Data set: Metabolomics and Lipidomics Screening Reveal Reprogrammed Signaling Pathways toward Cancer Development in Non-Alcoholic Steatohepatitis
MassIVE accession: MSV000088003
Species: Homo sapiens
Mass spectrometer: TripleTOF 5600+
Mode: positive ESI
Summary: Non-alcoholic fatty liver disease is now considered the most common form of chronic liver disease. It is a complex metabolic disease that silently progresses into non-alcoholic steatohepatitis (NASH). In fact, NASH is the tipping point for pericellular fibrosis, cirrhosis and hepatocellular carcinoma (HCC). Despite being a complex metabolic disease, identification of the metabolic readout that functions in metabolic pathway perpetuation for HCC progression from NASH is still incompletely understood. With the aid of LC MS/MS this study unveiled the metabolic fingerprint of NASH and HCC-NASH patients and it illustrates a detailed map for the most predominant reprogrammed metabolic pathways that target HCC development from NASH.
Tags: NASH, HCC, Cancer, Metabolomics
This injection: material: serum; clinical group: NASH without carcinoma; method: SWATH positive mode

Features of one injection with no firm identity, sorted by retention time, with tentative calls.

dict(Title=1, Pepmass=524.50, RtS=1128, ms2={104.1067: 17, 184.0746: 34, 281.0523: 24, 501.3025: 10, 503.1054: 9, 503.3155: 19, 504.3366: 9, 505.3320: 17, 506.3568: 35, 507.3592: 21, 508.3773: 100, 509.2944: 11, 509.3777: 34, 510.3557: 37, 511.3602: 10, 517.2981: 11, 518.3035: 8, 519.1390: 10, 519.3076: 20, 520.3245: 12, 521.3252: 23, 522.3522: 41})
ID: Reads as siloxane background ion. This scan alone may not settle the call. Estimated probability 0.93.

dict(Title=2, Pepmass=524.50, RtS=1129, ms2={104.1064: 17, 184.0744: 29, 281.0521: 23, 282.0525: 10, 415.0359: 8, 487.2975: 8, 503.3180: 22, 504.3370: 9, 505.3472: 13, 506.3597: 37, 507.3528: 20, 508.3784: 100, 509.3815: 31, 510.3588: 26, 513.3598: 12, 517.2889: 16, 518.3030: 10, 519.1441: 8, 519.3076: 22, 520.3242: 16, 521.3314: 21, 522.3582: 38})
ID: Reads as siloxane background ion. This scan alone may not settle the call. Estimated probability 0.93.

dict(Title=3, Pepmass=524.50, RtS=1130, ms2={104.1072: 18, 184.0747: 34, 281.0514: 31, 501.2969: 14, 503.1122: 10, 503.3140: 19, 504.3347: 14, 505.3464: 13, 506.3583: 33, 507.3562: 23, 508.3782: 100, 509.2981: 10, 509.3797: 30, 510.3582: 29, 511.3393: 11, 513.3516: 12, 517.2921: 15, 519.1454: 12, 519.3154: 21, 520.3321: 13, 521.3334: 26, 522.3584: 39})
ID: Reads as siloxane background ion. This scan alone may not settle the call. Estimated probability 0.93.

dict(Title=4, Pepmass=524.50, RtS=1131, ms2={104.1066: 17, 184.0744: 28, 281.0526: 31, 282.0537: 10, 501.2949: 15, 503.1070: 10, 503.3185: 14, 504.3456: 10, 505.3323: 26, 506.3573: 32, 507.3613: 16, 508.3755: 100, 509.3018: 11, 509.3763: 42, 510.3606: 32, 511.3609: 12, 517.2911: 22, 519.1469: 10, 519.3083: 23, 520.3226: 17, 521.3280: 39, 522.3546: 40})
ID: Reads as siloxane background ion. This scan alone may not settle the call. Estimated probability 0.93.

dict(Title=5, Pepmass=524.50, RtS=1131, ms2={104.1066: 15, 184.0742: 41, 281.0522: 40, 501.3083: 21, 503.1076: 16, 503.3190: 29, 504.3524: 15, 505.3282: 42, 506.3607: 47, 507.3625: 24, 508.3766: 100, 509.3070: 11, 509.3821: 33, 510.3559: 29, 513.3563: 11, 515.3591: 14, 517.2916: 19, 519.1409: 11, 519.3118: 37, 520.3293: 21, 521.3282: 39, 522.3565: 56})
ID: Reads as siloxane background ion. This scan alone may not settle the call. Estimated probability 0.93.

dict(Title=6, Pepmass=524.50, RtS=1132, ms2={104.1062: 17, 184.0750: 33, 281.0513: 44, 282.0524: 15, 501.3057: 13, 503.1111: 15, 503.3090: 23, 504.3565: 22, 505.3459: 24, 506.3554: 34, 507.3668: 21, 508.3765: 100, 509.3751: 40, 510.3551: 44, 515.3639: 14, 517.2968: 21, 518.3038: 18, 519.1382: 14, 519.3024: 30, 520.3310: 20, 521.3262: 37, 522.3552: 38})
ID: Reads as siloxane background ion. This scan alone may not settle the call. Estimated probability 0.93.

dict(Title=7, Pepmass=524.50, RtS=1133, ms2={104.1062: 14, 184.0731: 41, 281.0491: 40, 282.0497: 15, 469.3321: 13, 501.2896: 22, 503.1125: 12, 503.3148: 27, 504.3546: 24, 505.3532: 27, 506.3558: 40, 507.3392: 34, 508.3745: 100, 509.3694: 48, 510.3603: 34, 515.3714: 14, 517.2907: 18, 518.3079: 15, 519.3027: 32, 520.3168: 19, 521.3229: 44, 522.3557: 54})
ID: Reads as siloxane background ion. This scan alone may not settle the call. Estimated probability 0.93.

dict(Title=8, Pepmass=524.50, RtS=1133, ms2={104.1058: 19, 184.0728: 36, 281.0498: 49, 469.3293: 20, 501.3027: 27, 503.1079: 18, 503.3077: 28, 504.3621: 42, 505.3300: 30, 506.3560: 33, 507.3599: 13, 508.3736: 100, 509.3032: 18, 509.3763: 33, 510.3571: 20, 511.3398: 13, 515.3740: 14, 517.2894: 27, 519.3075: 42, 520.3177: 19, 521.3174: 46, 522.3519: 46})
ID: Reads as siloxane background ion. This scan alone may not settle the call. Estimated probability 0.93.

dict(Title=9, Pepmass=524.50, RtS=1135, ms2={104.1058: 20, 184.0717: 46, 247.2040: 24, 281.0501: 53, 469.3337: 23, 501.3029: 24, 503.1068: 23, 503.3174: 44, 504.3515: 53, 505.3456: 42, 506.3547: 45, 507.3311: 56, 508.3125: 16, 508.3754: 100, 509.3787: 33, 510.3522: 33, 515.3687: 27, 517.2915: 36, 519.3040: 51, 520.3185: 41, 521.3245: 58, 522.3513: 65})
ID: Reads as siloxane background ion. This scan alone may not settle the call. Estimated probability 0.93.

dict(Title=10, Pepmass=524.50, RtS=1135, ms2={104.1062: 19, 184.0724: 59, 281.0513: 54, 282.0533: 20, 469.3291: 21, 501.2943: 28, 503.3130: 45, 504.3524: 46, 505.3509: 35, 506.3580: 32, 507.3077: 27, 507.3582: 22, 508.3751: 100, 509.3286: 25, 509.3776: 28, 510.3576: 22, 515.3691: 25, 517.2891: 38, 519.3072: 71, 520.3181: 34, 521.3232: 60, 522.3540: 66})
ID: Reads as siloxane background ion. This scan alone may not settle the call. Estimated probability 0.93.

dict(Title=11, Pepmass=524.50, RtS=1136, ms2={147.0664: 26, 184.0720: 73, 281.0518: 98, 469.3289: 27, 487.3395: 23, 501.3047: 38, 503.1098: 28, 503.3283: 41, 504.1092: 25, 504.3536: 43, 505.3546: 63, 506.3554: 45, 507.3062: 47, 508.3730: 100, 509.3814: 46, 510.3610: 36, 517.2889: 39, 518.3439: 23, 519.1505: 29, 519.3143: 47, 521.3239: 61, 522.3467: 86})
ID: Reads as siloxane background ion. This scan alone may not settle the call. Estimated probability 0.93.

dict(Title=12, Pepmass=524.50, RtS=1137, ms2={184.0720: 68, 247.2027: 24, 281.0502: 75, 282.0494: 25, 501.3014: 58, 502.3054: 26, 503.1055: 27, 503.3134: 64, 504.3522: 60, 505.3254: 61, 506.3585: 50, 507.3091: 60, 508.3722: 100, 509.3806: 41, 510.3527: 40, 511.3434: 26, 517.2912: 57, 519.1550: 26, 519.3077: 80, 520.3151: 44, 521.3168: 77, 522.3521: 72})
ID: Reads as siloxane background ion. This scan alone may not settle the call. Estimated probability 0.93.

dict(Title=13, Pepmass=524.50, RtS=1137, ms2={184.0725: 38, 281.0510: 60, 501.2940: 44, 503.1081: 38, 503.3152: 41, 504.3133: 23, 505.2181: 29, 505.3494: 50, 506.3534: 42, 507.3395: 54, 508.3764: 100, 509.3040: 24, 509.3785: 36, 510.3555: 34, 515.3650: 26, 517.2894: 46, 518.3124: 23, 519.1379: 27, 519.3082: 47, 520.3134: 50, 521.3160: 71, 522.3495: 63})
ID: Reads as siloxane background ion. This scan alone may not settle the call. Estimated probability 0.93.

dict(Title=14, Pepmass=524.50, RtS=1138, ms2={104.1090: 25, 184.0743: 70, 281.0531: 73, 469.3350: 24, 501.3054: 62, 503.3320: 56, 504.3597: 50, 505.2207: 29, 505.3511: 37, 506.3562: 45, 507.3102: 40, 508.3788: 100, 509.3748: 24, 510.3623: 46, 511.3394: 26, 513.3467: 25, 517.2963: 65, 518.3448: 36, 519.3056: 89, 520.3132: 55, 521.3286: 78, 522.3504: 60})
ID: Reads as siloxane background ion. This scan alone may not settle the call. Estimated probability 0.93.

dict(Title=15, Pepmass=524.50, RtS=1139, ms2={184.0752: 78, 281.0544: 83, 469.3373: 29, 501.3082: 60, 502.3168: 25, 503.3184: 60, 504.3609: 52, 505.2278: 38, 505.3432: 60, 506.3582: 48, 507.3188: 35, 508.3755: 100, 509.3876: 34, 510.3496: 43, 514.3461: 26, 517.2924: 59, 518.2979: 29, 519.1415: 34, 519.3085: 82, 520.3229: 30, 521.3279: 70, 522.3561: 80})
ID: Reads as siloxane background ion. This scan alone may not settle the call. Estimated probability 0.93.

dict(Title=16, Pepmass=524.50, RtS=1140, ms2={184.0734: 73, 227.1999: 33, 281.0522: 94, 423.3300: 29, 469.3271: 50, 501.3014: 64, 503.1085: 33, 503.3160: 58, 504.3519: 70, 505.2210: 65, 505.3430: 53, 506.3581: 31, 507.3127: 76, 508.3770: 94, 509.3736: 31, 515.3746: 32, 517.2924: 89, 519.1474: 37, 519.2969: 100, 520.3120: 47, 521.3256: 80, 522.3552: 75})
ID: Reads as siloxane background ion. This scan alone may not settle the call. Estimated probability 0.93.

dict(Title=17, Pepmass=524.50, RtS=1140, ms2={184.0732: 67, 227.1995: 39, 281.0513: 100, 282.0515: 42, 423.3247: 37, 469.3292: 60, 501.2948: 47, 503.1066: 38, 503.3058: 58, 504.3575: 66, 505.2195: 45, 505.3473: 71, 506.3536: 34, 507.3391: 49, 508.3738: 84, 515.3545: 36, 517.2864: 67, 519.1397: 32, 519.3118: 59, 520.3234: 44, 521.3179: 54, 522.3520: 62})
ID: Reads as siloxane background ion. This scan alone may not settle the call. Estimated probability 0.93.

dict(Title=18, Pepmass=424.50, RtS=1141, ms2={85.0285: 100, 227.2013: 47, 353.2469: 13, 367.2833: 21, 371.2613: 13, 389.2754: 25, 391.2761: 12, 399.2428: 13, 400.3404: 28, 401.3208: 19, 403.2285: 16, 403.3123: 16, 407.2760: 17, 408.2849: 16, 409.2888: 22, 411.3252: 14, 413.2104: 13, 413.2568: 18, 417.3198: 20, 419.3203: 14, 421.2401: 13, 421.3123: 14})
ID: Reads as siloxane background ion. This scan alone may not settle the call. Estimated probability 0.93.

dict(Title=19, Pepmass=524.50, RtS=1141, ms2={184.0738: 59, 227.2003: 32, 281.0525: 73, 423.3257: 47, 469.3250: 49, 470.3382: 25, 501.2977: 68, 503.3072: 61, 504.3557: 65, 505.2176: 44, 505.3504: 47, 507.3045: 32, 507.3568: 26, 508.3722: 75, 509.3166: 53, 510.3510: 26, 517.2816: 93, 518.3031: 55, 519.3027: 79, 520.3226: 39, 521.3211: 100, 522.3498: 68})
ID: Reads as siloxane background ion. This scan alone may not settle the call. Estimated probability 0.93.

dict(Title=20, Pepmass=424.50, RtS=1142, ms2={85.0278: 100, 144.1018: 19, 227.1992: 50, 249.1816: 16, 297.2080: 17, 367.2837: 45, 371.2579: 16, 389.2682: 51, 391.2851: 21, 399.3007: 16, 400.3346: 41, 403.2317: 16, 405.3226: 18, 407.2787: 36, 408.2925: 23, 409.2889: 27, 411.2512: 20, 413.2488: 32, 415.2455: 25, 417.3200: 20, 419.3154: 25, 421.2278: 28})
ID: Reads as siloxane background ion. This scan alone may not settle the call. Estimated probability 0.93.

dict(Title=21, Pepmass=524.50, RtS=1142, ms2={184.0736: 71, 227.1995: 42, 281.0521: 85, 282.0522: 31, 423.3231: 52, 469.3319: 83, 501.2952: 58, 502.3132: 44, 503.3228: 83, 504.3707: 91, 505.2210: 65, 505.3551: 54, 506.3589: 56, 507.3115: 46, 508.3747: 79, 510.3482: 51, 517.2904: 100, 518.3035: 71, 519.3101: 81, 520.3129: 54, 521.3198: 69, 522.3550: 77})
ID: Reads as siloxane background ion. This scan alone may not settle the call. Estimated probability 0.93.

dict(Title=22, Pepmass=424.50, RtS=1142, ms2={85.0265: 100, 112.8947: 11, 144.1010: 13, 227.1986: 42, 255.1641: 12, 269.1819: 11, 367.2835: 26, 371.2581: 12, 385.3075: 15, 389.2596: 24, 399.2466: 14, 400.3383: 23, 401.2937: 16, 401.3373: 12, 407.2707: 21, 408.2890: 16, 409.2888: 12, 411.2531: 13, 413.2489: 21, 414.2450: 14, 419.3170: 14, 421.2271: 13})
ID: Reads as siloxane background ion. This scan alone may not settle the call. Estimated probability 0.93.
